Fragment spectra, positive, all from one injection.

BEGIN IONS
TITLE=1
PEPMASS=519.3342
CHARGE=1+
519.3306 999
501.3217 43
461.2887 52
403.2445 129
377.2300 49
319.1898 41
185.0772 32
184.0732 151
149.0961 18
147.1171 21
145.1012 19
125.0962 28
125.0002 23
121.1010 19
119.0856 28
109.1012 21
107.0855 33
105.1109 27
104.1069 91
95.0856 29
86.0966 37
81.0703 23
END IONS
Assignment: By mass alone: 149.0961 C10H13O+, 147.1171 C11H15+, 145.1012 C11H13+, 125.0962 C8H13O+, 121.1010 C9H13+, 119.0856 C9H11+, 109.1012 C8H13+, 107.0855 C8H11+, 104.1069 C5H14NO+, 95.0856 C7H11+, 86.0966 C5H12N+, 81.0703 C6H9+. Commonly read as 104.1069 (choline), though other structures fit. RT = 318 s

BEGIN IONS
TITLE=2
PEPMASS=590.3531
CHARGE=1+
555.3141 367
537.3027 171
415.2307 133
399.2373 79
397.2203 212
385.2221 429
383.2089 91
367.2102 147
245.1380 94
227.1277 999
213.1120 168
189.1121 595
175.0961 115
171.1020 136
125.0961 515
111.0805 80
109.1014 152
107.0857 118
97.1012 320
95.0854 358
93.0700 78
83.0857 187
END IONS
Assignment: By mass alone: 171.1020 C9H15O3+, 125.0961 C8H13O+, 111.0805 C7H11O+, 109.1014 C8H13+, 107.0857 C8H11+, 97.1012 C7H13+, 95.0854 C7H11+, 93.0700 C7H9+, 83.0857 C6H11+. RT = 320 s

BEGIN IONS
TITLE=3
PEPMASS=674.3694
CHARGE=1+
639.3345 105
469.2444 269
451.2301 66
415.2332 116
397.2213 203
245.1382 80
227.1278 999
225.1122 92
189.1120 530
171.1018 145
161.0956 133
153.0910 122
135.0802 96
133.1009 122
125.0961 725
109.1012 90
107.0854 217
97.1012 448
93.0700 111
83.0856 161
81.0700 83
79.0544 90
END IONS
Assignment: Tentative formulas, best first: C40H52NO8+ (score 0.32, explains 96%). By mass alone: 171.1018 C9H15O3+, 153.0910 C9H13O2+, 135.0802 C9H11O+, 133.1009 C10H13+, 125.0961 C8H13O+, 109.1012 C8H13+, 107.0854 C8H11+, 97.1012 C7H13+, 93.0700 C7H9+, 83.0856 C6H11+, 81.0700 C6H9+, 79.0544 C6H7+. RT = 321 s

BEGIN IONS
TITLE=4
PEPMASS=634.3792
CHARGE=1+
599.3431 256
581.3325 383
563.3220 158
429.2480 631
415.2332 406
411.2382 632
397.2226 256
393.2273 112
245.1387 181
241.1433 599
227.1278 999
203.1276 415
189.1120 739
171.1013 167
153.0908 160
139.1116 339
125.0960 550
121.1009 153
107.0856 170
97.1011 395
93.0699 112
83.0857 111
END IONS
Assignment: Ion formula probably C31H56NO12+. RT = 323 s.
Annotated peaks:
- m/z 83.0857 C6H11+
- m/z 93.0699 C7H9+
- m/z 97.1011 C7H13+
- m/z 107.0856 C8H11+
- m/z 121.1009 C9H13+
- m/z 125.0960 C8H13O+
- m/z 139.1116 C9H15O+
- m/z 153.0908 C9H13O2+
- m/z 171.1013 C9H15O3+
- m/z 189.1120 C9H17O4+
- m/z 203.1276 C10H19O4+
- m/z 227.1278 C12H19O4+
- m/z 241.1433 C13H21O4+
- m/z 245.1387 C12H21O5+
- m/z 397.2226 C21H33O7+
- m/z 411.2382 C22H35O7+
- m/z 415.2332 C21H35O8+
- m/z 429.2480 C22H37O8+
- m/z 563.3220 C31H47O9+ loss of H9NO3
- m/z 581.3325 C31H49O10+ loss of 2 H2O + NH3
- m/z 599.3431 C31H51O11+ loss of H2O + NH3

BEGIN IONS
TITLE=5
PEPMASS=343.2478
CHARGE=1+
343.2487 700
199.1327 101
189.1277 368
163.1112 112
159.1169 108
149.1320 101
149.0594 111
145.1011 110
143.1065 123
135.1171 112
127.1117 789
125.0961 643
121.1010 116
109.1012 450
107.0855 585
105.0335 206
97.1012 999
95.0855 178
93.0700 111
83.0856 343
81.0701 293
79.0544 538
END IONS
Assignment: Ion formula probably C19H35O5+. RT = 324 s.
Annotated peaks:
- m/z 79.0544 C6H7+
- m/z 81.0701 C6H9+
- m/z 83.0856 C6H11+
- m/z 93.0700 C7H9+
- m/z 95.0855 C7H11+
- m/z 97.1012 C7H13+
- m/z 105.0335 C7H5O+
- m/z 107.0855 C8H11+
- m/z 109.1012 C8H13+
- m/z 121.1010 C9H13+
- m/z 125.0961 C8H13O+
- m/z 127.1117 C8H15O+
- m/z 135.1171 C10H15+
- m/z 143.1065 C8H15O2+
- m/z 145.1011 C11H13+
- m/z 149.0594 C9H9O2+
- m/z 149.1320 C11H17+
- m/z 159.1169 C12H15+
- m/z 163.1112 C11H15O+
- m/z 199.1327 C11H19O3+
- m/z 343.2487 C19H35O5+ precursor

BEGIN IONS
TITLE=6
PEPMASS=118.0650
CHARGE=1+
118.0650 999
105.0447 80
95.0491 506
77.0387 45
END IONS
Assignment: Ion formula probably C8H8N+. RT = 325 s

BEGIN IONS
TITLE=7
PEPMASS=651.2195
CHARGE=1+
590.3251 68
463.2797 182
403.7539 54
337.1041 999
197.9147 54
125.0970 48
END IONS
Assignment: Ion formula probably C36H36NaO10+. This scan alone may not settle the call. (p = 0.75). RT = 326 s.
Annotated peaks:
- m/z 125.0970 C8H13O+
- m/z 337.1041 C18H18NaO5+

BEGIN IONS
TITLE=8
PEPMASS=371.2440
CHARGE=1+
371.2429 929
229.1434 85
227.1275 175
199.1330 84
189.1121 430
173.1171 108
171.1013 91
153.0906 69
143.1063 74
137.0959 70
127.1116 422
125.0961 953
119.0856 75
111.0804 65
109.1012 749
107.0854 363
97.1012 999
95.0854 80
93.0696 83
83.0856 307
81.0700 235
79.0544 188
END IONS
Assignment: Ion C20H35O6+, likely [M+H]+ of C20H34O6; structure open. (p = 0.80). RT = 327 s.
Annotated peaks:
- m/z 79.0544 C6H7+
- m/z 81.0700 C6H9+
- m/z 83.0856 C6H11+
- m/z 93.0696 C7H9+
- m/z 95.0854 C7H11+
- m/z 97.1012 C7H13+
- m/z 107.0854 C8H11+
- m/z 109.1012 C8H13+
- m/z 111.0804 C7H11O+
- m/z 119.0856 C9H11+
- m/z 125.0961 C8H13O+
- m/z 127.1116 C8H15O+
- m/z 137.0959 C9H13O+
- m/z 143.1063 C8H15O2+
- m/z 153.0906 C9H13O2+
- m/z 171.1013 C9H15O3+
- m/z 173.1171 C9H17O3+
- m/z 189.1121 C9H17O4+
- m/z 199.1330 C11H19O3+
- m/z 227.1275 C12H19O4+
- m/z 229.1434 C12H21O4+
- m/z 371.2429 C20H35O6+ precursor

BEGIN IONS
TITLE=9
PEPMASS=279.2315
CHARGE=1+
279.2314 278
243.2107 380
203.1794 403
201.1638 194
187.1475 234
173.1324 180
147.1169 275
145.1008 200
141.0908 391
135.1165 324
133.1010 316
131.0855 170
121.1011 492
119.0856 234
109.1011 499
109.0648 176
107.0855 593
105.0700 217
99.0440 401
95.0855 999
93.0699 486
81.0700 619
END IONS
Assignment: Likely the lipid FA 18:3 (C18H30O2, [M+H]+). (p = 0.79). RT = 328 s.
Annotated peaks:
- m/z 81.0700 C6H9+
- m/z 93.0699 C7H9+
- m/z 95.0855 C7H11+
- m/z 99.0440 C5H7O2+
- m/z 105.0700 C8H9+
- m/z 107.0855 C8H11+
- m/z 109.0648 C7H9O+
- m/z 109.1011 C8H13+
- m/z 119.0856 C9H11+
- m/z 121.1011 C9H13+
- m/z 131.0855 C10H11+
- m/z 133.1010 C10H13+
- m/z 135.1165 C10H15+
- m/z 141.0908 C8H13O2+
- m/z 145.1008 C11H13+
- m/z 147.1169 C11H15+
- m/z 201.1638 C15H21+ loss of C3H10O2
- m/z 203.1794 C15H23+ loss of C3H8O2
- m/z 243.2107 C18H27+ loss of 2 H2O
- m/z 279.2314 C18H31O2+ precursor

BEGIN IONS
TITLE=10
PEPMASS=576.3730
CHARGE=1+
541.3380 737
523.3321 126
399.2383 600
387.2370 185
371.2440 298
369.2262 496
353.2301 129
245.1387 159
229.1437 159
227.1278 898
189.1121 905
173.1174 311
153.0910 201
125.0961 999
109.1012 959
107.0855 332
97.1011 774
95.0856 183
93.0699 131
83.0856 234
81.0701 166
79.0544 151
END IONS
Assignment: Ion formula probably C29H54NO10+. RT = 328 s.
Annotated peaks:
- m/z 79.0544 C6H7+
- m/z 81.0701 C6H9+
- m/z 83.0856 C6H11+
- m/z 93.0699 C7H9+
- m/z 95.0856 C7H11+
- m/z 97.1011 C7H13+
- m/z 107.0855 C8H11+
- m/z 109.1012 C8H13+
- m/z 125.0961 C8H13O+
- m/z 153.0910 C9H13O2+
- m/z 173.1174 C9H17O3+
- m/z 189.1121 C9H17O4+
- m/z 227.1278 C12H19O4+
- m/z 229.1437 C12H21O4+
- m/z 245.1387 C12H21O5+
- m/z 369.2262 C20H33O6+
- m/z 371.2440 C20H35O6+
- m/z 387.2370 C20H35O7+
- m/z 399.2383 C21H35O7+
- m/z 541.3380 C29H49O9+ loss of H2O + NH3

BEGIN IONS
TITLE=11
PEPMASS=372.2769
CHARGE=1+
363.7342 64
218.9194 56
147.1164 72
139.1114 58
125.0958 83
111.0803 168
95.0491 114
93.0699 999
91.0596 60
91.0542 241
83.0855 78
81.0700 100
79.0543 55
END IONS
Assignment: By mass alone: 147.1164 C11H15+, 139.1114 C9H15O+, 125.0958 C8H13O+, 111.0803 C7H11O+, 95.0491 C6H7O+, 93.0699 C7H9+, 91.0542 C7H7+, 83.0855 C6H11+, 81.0700 C6H9+, 79.0543 C6H7+. Commonly read as 91.0542 (benzyl or tropylium), though other structures fit. RT = 329 s

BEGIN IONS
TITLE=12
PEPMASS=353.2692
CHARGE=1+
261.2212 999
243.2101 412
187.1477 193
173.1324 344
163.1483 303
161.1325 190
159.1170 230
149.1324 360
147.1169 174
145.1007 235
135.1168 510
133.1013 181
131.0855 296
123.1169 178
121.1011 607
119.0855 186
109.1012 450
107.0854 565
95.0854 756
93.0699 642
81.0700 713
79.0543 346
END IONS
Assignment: Tentatively the lipid MG 18:3 (C21H36O4, [M+H]+). (p = 0.57). RT = 330 s.
Annotated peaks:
- m/z 79.0543 C6H7+
- m/z 81.0700 C6H9+
- m/z 93.0699 C7H9+
- m/z 95.0854 C7H11+
- m/z 107.0854 C8H11+
- m/z 109.1012 C8H13+
- m/z 119.0855 C9H11+
- m/z 121.1011 C9H13+
- m/z 123.1169 C9H15+
- m/z 131.0855 C10H11+
- m/z 133.1013 C10H13+
- m/z 135.1168 C10H15+
- m/z 145.1007 C11H13+
- m/z 147.1169 C11H15+
- m/z 149.1324 C11H17+
- m/z 159.1170 C12H15+
- m/z 161.1325 C12H17+
- m/z 163.1483 C12H19+
- m/z 173.1324 C13H17+
- m/z 187.1477 C14H19+
- m/z 243.2101 C18H27+
- m/z 261.2212 C18H29O+ loss of C3H8O3

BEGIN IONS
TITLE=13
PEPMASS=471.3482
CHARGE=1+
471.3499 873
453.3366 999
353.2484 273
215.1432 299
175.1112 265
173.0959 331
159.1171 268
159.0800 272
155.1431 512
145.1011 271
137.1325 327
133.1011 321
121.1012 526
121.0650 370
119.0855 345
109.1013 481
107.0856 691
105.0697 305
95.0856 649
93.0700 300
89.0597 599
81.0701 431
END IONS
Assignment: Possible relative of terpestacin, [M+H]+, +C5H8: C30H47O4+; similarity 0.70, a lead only. Precursor loses H2O to 453.3366. By mass alone: 159.1171 C12H15+, 155.1431 C10H19O+, 145.1011 C11H13+, 137.1325 C10H17+, 133.1011 C10H13+, 121.1012 C9H13+, 121.0650 C8H9O+, 119.0855 C9H11+, 109.1013 C8H13+, 107.0856 C8H11+, 105.0697 C8H9+, 95.0856 C7H11+, 93.0700 C7H9+, 89.0597 C4H9O2+, 81.0701 C6H9+. Commonly read as 89.0597 (polyethylene glycol unit), though other structures fit. RT = 331 s

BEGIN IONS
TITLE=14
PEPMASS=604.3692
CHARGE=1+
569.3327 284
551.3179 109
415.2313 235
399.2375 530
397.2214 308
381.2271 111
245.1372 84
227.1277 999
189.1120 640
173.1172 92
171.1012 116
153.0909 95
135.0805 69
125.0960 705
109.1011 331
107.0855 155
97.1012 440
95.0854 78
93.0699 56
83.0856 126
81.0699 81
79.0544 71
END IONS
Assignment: Ion formula probably C30H54NO11+. RT = 331 s.
Annotated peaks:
- m/z 79.0544 C6H7+
- m/z 81.0699 C6H9+
- m/z 83.0856 C6H11+
- m/z 93.0699 C7H9+
- m/z 95.0854 C7H11+
- m/z 97.1012 C7H13+
- m/z 107.0855 C8H11+
- m/z 109.1011 C8H13+
- m/z 125.0960 C8H13O+
- m/z 135.0805 C9H11O+
- m/z 153.0909 C9H13O2+
- m/z 171.1012 C9H15O3+
- m/z 173.1172 C9H17O3+
- m/z 189.1120 C9H17O4+
- m/z 227.1277 C12H19O4+
- m/z 381.2271 C21H33O6+
- m/z 397.2214 C21H33O7+
- m/z 399.2375 C21H35O7+
- m/z 415.2313 C21H35O8+
- m/z 569.3327 C30H49O10+ loss of H2O + NH3

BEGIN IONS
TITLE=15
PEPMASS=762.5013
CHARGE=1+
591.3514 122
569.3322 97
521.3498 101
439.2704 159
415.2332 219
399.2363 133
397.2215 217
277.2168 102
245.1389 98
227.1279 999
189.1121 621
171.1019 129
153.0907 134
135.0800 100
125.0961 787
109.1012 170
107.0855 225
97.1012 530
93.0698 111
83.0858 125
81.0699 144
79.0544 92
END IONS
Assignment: Ion C39H72NO13+, likely [M+NH4]+ of C39H68O13; structure open. (p = 0.75). RT = 333 s.
Annotated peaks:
- m/z 79.0544 C6H7+
- m/z 81.0699 C6H9+
- m/z 83.0858 C6H11+
- m/z 93.0698 C7H9+
- m/z 97.1012 C7H13+
- m/z 107.0855 C8H11+
- m/z 109.1012 C8H13+
- m/z 125.0961 C8H13O+
- m/z 135.0800 C9H11O+
- m/z 153.0907 C9H13O2+
- m/z 171.1019 C9H15O3+
- m/z 189.1121 C9H17O4+
- m/z 227.1279 C12H19O4+
- m/z 245.1389 C12H21O5+
- m/z 277.2168 C18H29O2+
- m/z 397.2215 C21H33O7+
- m/z 399.2363 C21H35O7+
- m/z 415.2332 C21H35O8+
- m/z 439.2704 C24H39O7+

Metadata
Organism listed for the study: Homo sapiens
Instrument: Q Exactive
Study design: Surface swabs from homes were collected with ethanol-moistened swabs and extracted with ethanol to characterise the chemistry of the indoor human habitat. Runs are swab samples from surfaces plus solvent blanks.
Material: surface swab
Setting: house
Extract: ethanol
Data set: Homechem LCMS data
Tags: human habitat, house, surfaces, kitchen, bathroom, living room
